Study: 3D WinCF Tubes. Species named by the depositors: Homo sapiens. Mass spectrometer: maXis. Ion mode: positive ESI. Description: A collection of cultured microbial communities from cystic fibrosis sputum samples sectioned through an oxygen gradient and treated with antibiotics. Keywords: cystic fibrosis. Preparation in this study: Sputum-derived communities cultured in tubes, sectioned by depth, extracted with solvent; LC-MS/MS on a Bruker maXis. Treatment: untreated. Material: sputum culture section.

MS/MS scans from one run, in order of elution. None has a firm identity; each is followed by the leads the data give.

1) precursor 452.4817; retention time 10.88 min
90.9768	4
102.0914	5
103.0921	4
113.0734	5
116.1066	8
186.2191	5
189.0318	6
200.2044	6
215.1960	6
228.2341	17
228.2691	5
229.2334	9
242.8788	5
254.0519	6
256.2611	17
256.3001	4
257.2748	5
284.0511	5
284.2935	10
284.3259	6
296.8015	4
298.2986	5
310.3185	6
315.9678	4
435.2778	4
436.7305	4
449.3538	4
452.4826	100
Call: Tentative composition C30H62NO+. A better scan would help confirm this.

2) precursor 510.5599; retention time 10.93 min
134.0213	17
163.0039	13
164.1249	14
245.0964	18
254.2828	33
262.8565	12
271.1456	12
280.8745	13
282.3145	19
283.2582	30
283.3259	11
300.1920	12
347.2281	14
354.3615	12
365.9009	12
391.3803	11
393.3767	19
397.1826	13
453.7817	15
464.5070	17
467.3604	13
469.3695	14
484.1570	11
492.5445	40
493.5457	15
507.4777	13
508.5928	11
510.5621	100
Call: Tentative composition C34H72NO+. Some main peaks are unassigned, so the spectrum may be mixed.

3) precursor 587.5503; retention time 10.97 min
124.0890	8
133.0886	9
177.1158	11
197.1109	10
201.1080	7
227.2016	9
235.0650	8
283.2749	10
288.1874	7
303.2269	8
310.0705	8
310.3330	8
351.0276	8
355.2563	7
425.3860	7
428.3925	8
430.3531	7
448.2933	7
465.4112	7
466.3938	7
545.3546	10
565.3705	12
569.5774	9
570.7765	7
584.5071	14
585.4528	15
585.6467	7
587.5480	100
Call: The ion is C36H72N2NaO2+. Another ion of the same compound would help confirm this.
